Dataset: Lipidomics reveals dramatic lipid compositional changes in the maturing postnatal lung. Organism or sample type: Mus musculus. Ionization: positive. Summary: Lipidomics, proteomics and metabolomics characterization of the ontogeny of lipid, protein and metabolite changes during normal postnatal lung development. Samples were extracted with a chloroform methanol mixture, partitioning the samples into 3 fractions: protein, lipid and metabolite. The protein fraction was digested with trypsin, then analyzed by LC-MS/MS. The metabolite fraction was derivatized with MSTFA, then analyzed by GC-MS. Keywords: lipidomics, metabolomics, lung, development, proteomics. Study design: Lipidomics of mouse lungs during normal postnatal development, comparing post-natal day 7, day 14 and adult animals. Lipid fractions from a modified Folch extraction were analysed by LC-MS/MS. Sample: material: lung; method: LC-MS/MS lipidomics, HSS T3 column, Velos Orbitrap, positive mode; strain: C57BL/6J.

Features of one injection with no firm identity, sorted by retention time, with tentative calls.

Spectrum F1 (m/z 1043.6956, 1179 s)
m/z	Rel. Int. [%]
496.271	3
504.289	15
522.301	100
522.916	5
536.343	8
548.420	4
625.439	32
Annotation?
Composition C52H105N2O14P2+; not identified further. This scan alone may not settle the call. Some main peaks are unassigned, so the spectrum may be mixed.

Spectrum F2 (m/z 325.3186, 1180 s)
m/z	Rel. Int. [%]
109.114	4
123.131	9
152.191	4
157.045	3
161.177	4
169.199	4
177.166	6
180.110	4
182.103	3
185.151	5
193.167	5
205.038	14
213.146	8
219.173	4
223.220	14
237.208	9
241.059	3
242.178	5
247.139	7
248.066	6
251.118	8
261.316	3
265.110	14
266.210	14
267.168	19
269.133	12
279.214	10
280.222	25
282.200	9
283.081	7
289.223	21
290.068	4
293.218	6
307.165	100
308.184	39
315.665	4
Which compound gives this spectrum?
Composition C20H41N2O+; not identified further. This scan alone may not settle the call. Some main peaks are unassigned, so the spectrum may be mixed.

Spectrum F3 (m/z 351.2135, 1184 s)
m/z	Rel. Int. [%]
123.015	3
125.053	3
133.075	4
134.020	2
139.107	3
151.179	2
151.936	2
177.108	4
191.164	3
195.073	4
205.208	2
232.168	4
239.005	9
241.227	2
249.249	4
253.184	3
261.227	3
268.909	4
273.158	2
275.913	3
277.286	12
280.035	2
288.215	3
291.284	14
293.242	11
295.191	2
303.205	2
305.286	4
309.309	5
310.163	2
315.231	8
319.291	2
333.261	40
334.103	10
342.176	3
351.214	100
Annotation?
Composition C20H31O5+; not identified further. This scan alone may not settle the call.

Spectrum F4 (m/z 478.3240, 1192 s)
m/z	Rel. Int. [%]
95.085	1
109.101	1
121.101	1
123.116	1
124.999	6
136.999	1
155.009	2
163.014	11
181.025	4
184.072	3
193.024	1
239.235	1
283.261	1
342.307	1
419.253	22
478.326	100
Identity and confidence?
Likely the lipid LPC O-16:2 (C24H48NO6P, [M+H]+).
Fragment ions: 95.085 = C7H11+; 109.101 = C8H13+; 124.999 = C2H6O4P+; 136.999 = C3H6O4P+; 155.009 = C3H8O5P+; 163.014 = C5H8O4P+; 181.025 = C5H10O5P+; 184.072 = C5H15NO4P+; 239.235 = C16H31O+; 283.261 = C18H35O2+; 419.253 = C21H40O6P+ (C3H9N lost); 478.326 = C24H49NO6P+ precursor

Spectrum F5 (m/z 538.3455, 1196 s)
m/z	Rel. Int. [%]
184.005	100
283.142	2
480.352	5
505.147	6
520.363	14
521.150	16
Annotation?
Composition C26H53NO8P+; not identified further. This scan alone may not settle the call. Some main peaks are unassigned, so the spectrum may be mixed.

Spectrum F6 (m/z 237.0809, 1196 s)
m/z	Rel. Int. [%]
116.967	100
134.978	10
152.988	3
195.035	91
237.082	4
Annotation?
Likely calcium adduct ion: CaC8H21O3S+.

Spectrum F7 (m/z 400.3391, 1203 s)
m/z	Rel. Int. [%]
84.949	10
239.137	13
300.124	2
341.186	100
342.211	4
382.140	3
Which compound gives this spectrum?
Ion formula probably C23H46NO4+. Some main peaks are unassigned, so the spectrum may be mixed.

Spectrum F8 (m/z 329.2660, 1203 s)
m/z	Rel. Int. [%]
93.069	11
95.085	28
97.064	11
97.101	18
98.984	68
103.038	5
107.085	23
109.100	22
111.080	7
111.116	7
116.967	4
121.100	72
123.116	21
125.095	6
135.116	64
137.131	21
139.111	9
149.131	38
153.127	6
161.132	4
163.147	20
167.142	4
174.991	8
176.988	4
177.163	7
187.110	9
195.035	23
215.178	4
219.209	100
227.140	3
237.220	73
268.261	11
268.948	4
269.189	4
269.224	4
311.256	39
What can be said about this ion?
Ion C19H37O4+, likely [M+H]+ of C19H36O4; structure open. Class: Glycerolipids.
Fragment ions: 93.069 = C7H9+; 95.085 = C7H11+; 97.064 = C6H9O+; 97.101 = C7H13+; 103.038 = C4H7O3+; 107.085 = C8H11+; 109.100 = C8H13+; 111.080 = C7H11O+; 111.116 = C8H15+; 121.100 = C9H13+; 123.116 = C9H15+; 125.095 = C8H13O+; 135.116 = C10H15+; 137.131 = C10H17+; 139.111 = C9H15O+; 149.131 = C11H17+; 153.127 = C10H17O+; 161.132 = C12H17+; 163.147 = C12H19+; 177.163 = C13H21+; 219.209 = C16H27+; 237.220 = C16H29O+ (C3H8O3 lost); 311.256 = C19H35O3+ (H2O lost)

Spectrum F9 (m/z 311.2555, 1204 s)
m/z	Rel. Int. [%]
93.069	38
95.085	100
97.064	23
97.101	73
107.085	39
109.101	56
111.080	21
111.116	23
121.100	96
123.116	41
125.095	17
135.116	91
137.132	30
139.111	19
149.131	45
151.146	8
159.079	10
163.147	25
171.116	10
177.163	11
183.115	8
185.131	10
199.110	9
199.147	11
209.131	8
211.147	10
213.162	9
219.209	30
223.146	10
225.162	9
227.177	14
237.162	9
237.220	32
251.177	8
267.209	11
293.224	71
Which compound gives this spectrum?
Composition C19H35O3+; not identified further.
Fragment ions: 93.069 = C7H9+; 95.085 = C7H11+; 97.064 = C6H9O+; 97.101 = C7H13+; 107.085 = C8H11+; 109.101 = C8H13+; 111.080 = C7H11O+; 111.116 = C8H15+; 121.100 = C9H13+; 123.116 = C9H15+; 125.095 = C8H13O+; 135.116 = C10H15+; 137.132 = C10H17+; 139.111 = C9H15O+; 149.131 = C11H17+; 151.146 = C11H19+; 163.147 = C12H19+; 171.116 = C13H15+; 177.163 = C13H21+; 213.162 = C16H21+ (C3H14O3 lost); 219.209 = C16H27+ (C3H8O3 lost); 227.177 = C17H23+ (C2H12O3 lost); 237.220 = C16H29O+ (C3H6O2 lost)

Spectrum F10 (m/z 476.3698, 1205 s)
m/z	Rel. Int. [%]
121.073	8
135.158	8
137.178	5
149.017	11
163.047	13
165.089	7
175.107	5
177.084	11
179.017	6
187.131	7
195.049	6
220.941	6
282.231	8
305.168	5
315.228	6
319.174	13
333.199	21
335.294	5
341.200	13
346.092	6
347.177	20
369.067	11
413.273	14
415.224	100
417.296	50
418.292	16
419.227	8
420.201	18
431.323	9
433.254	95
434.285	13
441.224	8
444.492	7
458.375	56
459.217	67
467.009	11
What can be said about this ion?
Ion formula probably C29H50NO4+. Some main peaks are unassigned, so the spectrum may be mixed.

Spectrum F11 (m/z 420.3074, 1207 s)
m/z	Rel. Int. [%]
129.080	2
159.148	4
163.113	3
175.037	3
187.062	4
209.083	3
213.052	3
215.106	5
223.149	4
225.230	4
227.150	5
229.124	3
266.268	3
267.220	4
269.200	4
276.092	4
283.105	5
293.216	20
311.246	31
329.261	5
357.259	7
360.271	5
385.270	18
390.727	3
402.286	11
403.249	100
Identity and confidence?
Ion formula probably C25H42NO4+. Some main peaks are unassigned, so the spectrum may be mixed.

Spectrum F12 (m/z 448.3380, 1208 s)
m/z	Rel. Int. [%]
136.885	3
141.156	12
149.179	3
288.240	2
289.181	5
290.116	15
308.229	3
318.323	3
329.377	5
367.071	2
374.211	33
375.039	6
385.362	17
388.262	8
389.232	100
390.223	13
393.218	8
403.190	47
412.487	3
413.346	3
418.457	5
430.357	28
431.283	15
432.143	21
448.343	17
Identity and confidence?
Ion formula probably C27H46NO4+. Some main peaks are unassigned, so the spectrum may be mixed.

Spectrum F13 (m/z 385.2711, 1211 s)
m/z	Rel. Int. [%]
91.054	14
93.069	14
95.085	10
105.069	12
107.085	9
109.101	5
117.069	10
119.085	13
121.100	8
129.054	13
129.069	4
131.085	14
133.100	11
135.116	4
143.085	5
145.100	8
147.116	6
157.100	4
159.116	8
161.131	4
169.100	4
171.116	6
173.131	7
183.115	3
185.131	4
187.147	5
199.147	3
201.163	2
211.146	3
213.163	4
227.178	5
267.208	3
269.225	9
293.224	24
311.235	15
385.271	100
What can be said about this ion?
Tentatively the lipid MG 22:6 (C25H38O4, [M+H-H2O]+).
Fragment ions: 91.054 = C7H7+; 93.069 = C7H9+; 95.085 = C7H11+; 105.069 = C8H9+; 107.085 = C8H11+; 109.101 = C8H13+; 117.069 = C9H9+; 119.085 = C9H11+; 121.100 = C9H13+; 129.054 = C6H9O3+; 129.069 = C10H9+; 131.085 = C10H11+; 133.100 = C10H13+; 135.116 = C10H15+; 143.085 = C11H11+; 145.100 = C11H13+; 147.116 = C11H15+; 157.100 = C12H13+; 159.116 = C12H15+; 161.131 = C12H17+; 169.100 = C13H13+; 171.116 = C13H15+; 173.131 = C13H17+; 183.115 = C14H15+; 185.131 = C14H17+; 187.147 = C14H19+; 199.147 = C15H19+; 201.163 = C15H21+; 211.146 = C16H19+; 213.163 = C16H21+; 227.178 = C17H23+; 267.208 = C20H27+; 269.225 = C20H29+; 293.224 = C22H29+ (C3H8O3 lost); 311.235 = C22H31O+ (C3H6O2 lost); 385.271 = C25H37O3+ precursor

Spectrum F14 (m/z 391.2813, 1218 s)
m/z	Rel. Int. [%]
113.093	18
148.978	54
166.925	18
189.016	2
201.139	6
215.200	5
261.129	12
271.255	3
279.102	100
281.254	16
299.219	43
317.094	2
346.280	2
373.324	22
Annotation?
Ion formula probably C24H39O4+. This scan alone may not settle the call. Some main peaks are unassigned, so the spectrum may be mixed.

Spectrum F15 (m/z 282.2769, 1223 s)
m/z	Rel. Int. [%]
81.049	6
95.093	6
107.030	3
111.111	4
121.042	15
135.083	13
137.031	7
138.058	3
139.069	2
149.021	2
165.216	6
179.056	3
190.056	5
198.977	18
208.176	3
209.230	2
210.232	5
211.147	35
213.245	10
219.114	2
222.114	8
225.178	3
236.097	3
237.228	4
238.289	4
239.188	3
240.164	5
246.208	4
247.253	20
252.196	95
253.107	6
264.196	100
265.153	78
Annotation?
Ion formula probably C18H36NO+. Some main peaks are unassigned, so the spectrum may be mixed.
